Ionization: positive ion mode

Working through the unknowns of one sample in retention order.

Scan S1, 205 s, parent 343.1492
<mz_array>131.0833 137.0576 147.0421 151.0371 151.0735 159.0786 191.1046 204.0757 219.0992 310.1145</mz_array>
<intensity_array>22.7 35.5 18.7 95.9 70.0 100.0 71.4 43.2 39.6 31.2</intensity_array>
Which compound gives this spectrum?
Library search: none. Ranked ion formulas (unconfirmed): C18H24NaO5+, score 0.17.

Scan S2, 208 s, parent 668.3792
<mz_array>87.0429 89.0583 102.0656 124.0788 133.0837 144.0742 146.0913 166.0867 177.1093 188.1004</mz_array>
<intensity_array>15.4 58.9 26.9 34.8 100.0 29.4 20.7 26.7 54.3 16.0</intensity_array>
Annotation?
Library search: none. No confident formula. By mass alone: 89.0583 C4H9O2+, 87.0429 C4H7O2+. Possible markers: 89.0583 (polyethylene glycol unit).

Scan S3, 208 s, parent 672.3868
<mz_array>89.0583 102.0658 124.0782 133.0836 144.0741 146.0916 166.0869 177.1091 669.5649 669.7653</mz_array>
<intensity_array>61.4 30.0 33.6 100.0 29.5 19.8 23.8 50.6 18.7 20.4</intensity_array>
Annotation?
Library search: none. No confident formula. By mass alone: 89.0583 C4H9O2+. Possible markers: 89.0583 (polyethylene glycol unit).

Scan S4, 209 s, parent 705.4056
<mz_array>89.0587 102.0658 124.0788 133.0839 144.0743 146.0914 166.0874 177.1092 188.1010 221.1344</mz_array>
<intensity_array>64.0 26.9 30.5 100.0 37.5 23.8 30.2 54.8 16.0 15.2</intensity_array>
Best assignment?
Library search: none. No confident formula. By mass alone: 89.0587 C4H9O2+. Possible markers: 89.0587 (polyethylene glycol unit).

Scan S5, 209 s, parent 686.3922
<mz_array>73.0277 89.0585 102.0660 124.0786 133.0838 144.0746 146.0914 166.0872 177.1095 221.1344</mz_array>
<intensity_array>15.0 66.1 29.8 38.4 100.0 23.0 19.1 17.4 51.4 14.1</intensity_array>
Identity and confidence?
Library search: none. No confident formula. By mass alone: 89.0585 C4H9O2+, 73.0277 C3H5O2+. Possible markers: 89.0585 (polyethylene glycol unit).

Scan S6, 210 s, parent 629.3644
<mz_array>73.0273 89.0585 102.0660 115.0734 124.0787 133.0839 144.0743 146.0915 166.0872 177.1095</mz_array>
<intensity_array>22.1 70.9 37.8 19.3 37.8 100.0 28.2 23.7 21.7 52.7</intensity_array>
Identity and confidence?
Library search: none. No confident formula. By mass alone: 89.0585 C4H9O2+, 73.0273 C3H5O2+. Possible markers: 89.0585 (polyethylene glycol unit).

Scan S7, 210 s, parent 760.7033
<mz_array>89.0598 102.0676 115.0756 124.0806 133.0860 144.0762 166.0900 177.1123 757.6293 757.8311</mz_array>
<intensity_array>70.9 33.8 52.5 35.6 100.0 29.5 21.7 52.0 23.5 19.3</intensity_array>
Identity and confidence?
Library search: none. No confident formula. By mass alone: 89.0598 C4H9O2+. Possible markers: 89.0598 (polyethylene glycol unit).

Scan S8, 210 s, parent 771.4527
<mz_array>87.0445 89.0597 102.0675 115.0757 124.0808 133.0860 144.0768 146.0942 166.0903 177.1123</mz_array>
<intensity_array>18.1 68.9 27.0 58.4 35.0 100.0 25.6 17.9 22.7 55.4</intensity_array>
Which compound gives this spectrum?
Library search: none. No confident formula. By mass alone: 89.0597 C4H9O2+, 87.0445 C4H7O2+. Possible markers: 89.0597 (polyethylene glycol unit).

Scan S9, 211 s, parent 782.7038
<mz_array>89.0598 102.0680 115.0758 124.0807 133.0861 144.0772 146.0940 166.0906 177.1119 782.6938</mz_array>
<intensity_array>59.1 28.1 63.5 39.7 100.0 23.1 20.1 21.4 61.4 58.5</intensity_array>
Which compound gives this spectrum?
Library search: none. No confident formula. By mass alone: 89.0598 C4H9O2+. Possible markers: 89.0598 (polyethylene glycol unit).

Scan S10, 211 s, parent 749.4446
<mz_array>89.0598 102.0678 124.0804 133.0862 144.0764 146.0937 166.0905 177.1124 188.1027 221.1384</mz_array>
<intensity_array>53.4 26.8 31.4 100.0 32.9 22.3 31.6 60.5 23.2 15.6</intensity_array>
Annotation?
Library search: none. No confident formula. By mass alone: 89.0598 C4H9O2+. Possible markers: 89.0598 (polyethylene glycol unit).

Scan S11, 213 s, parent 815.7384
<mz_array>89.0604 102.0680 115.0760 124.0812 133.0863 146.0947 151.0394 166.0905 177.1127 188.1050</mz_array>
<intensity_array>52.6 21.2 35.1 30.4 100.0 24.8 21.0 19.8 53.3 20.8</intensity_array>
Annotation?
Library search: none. No confident formula. By mass alone: 89.0604 C4H9O2+. Possible markers: 89.0604 (polyethylene glycol unit).

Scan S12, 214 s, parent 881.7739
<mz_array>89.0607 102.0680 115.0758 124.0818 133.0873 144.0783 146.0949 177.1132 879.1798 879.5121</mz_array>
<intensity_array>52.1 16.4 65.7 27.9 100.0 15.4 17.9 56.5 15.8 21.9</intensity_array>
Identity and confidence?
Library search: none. No confident formula. By mass alone: 89.0607 C4H9O2+. Possible markers: 89.0607 (polyethylene glycol unit).

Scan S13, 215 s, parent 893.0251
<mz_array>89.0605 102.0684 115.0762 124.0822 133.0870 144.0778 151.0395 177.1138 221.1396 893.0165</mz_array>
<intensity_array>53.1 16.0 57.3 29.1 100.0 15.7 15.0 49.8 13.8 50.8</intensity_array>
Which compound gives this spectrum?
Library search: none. No confident formula. By mass alone: 89.0605 C4H9O2+. Possible markers: 89.0605 (polyethylene glycol unit).

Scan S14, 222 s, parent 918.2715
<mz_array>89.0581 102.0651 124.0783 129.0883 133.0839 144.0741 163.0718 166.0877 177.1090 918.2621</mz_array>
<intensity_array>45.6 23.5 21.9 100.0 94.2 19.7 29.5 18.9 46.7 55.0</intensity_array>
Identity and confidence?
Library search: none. No confident formula. By mass alone: 89.0581 C4H9O2+. Possible markers: 89.0581 (polyethylene glycol unit).

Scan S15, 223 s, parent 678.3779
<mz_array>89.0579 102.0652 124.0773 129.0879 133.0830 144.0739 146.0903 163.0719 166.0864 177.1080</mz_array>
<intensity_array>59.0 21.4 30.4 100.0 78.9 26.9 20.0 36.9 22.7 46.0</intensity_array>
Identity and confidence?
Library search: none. No confident formula. By mass alone: 146.0903 C5H12N3O2+, 89.0579 C4H9O2+. Possible markers: 89.0579 (polyethylene glycol unit).

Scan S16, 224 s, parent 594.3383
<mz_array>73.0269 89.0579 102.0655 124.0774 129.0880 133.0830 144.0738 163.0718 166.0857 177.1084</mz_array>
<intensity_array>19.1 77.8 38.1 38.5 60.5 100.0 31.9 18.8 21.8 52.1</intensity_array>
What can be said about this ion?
Best ion formula, uncertain: C24H52NO15+. This spectrum alone may not be enough to confirm it. Much of the strong signal is not assigned to this ion.

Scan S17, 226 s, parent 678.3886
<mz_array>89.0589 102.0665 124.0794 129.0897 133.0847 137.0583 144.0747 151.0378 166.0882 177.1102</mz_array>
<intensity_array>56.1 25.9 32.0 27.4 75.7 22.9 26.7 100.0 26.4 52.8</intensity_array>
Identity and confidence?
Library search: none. No confident formula. By mass alone: 89.0589 C4H9O2+. Possible markers: 89.0589 (polyethylene glycol unit).

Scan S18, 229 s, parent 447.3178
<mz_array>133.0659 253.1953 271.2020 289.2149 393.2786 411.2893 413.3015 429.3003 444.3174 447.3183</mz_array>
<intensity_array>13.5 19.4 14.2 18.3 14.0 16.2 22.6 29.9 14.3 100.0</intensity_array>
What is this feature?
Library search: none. No confident formula.

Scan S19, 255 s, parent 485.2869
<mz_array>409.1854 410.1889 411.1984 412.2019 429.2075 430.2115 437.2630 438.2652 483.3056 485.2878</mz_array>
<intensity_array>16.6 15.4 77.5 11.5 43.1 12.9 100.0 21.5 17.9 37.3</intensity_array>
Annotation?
Composition C27H42NaO6+; not identified further. Another ion of the same compound would help confirm this. Much of the strong signal is not assigned to this ion.

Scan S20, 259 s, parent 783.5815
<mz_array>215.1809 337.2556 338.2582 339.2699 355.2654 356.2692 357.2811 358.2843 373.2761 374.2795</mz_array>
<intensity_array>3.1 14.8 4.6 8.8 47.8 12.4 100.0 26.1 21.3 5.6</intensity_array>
<ion>"" "C17H37O6+" "" "C24H35O+" "C24H35O2+" "" "C24H37O2+" "" "C24H37O3+" ""</ion>
Which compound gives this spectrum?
Tentatively CC(CCC(=O)O)C1CCC2C3C(O)CC4CC(OC(=O)CCC(C)C5CCC6C7C(O)CC8CC(O)CCC8(C)C7CC(O)C56C)CCC4(C)C3CCC12C or a related isomer (C48H78O8, [M+H]+). (p = 0.52).
Candidates for C48H78O8 [M+H]+, with the chance of each: CC(CCC(=O)O)C1CCC2C3C(O)CC4CC(OC(=O)CCC(C)C5CCC6C7C(O)CC8CC(O)CCC8(C)C7CC(O)C56C)CCC4(C)C3CCC12C, p=0.37; CC(CCC(=O)OC1CCC2(C)C(C1)CC(O)C1C2CC(O)C2(C)C(C(C)CCC(=O)O)CCC12)C1CCC2C3CCC4CC(O)CCC4(C)C3CC(O)C12C, p=0.10; CC(CCC(=O)OC1CCC2(C)C(C1)CC(O)C1C2CC(O)C2(C)C(C(C)CCC(=O)O)CCC12)C1CCC2C3C(O)CC4CC(O)CCC4(C)C3CCC12C, p=0.07; something else, p=0.46

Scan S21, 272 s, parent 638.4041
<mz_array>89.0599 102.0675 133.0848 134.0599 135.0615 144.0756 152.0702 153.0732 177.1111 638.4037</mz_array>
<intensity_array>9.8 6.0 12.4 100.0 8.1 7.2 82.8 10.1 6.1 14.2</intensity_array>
<ion>"" "" "" "C8H8NO+" "" "" "C8H10NO2+" "" "" "precursor"</ion>
What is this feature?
Tentatively CNc1ccccc1C(=O)OC1CC2(C)C(O)CC3(C)C(C(=O)CC4C5(C)CCC(O)C(C)(CO)C5CCC43C)C2CC1(C)C=O or a related isomer (C38H55NO7, [M+H]+). Class: Prenol lipids. This scan alone may not settle the call. (p = 0.52).
Candidates for C38H55NO7 [M+H]+, with the chance of each: CNc1ccccc1C(=O)OC1CC2(C)C(O)CC3(C)C(C(=O)CC4C5(C)CCC(O)C(C)(CO)C5CCC43C)C2CC1(C)C=O, p=0.36; CNc1ccccc1C(=O)OC1CC2(C)C(O)CC3(C)C4(C)CCC5C(C)(CO)C(O)CCC5(C)C4CC4OC43C2CC1(C)C=O, p=0.15; something else, p=0.49

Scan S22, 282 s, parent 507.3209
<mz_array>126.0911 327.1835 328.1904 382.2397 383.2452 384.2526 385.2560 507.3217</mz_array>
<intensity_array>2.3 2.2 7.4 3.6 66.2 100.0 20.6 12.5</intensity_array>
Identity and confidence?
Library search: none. Ranked ion formulas (unconfirmed): C31H43N2O4+, score 0.16.

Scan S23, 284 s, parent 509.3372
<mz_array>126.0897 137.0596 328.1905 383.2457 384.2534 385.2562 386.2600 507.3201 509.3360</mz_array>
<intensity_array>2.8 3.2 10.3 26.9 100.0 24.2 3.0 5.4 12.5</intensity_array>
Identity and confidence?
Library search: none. Ranked ion formulas (unconfirmed): C31H45N2O4+, score 0.22.

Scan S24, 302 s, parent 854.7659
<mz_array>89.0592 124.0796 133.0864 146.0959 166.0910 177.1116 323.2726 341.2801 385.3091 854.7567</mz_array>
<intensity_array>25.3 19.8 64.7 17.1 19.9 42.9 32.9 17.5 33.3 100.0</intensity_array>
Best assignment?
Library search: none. No confident formula. By mass alone: 89.0592 C4H9O2+. Possible markers: 89.0592 (polyethylene glycol unit).

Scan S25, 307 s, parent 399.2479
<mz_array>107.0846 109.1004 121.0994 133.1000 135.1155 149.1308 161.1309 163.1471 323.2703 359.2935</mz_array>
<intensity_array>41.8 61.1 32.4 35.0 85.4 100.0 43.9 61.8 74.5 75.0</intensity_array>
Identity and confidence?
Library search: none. No confident formula.

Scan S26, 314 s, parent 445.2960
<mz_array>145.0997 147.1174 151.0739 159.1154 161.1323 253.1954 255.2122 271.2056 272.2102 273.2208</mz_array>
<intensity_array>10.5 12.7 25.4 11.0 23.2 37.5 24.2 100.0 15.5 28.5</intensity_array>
<ion>"C11H13+" "C11H15+" "C9H11O2+" "C12H15+" "C12H17+" "C19H25+" "C19H27+" "C19H27O+" "" "C19H29O+"</ion>
What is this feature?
C27H41O5+; most likely C27H40O5 as [M+H]+. No structure assigned. Class: Steroids and steroid derivatives. This scan alone may not settle the call. (p = 0.85)

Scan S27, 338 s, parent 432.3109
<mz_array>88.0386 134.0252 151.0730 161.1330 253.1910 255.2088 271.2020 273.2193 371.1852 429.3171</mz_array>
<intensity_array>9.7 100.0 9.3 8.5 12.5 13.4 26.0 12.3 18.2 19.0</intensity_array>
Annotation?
Best ion formula, uncertain: C26H42NO4+. Much of the strong signal is not assigned to this ion.

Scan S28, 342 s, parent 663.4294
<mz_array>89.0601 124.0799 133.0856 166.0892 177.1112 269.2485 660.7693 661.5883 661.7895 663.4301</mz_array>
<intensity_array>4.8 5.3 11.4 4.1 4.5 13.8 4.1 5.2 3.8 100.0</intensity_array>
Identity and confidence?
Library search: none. No confident formula. By mass alone: 89.0601 C4H9O2+. Possible markers: 89.0601 (polyethylene glycol unit).

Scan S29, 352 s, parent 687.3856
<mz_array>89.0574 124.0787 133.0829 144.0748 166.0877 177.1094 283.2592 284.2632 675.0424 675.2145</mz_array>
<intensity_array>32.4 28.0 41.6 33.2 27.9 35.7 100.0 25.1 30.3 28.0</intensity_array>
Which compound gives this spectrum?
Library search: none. No confident formula. By mass alone: 144.0748 C5H10N3O2+.

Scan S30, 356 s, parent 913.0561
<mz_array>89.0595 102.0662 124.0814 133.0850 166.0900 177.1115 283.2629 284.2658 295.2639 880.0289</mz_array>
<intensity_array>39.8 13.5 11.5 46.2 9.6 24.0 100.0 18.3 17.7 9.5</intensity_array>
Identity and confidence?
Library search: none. No confident formula. By mass alone: 89.0595 C4H9O2+. Possible markers: 89.0595 (polyethylene glycol unit).

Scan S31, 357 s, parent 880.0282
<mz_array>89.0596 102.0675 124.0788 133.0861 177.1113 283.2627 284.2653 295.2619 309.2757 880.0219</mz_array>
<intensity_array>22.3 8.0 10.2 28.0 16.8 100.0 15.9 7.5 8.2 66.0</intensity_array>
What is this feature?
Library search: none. No confident formula. By mass alone: 89.0596 C4H9O2+. Possible markers: 89.0596 (polyethylene glycol unit).

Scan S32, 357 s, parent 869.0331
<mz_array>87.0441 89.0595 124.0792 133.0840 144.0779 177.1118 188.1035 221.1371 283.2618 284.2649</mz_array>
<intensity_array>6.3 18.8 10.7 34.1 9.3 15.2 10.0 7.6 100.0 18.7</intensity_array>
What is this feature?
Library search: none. No confident formula. By mass alone: 89.0595 C4H9O2+, 87.0441 C4H7O2+. Possible markers: 89.0595 (polyethylene glycol unit).

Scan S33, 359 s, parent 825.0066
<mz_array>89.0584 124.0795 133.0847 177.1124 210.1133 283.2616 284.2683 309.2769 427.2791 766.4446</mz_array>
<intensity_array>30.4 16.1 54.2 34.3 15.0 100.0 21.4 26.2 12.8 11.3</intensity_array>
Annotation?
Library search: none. No confident formula. By mass alone: 89.0584 C4H9O2+. Possible markers: 89.0584 (polyethylene glycol unit).

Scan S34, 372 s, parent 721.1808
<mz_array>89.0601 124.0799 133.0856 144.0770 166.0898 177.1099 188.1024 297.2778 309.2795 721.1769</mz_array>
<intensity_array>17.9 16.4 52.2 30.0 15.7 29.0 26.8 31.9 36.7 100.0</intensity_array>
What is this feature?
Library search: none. No confident formula. By mass alone: 89.0601 C4H9O2+. Possible markers: 89.0601 (polyethylene glycol unit).
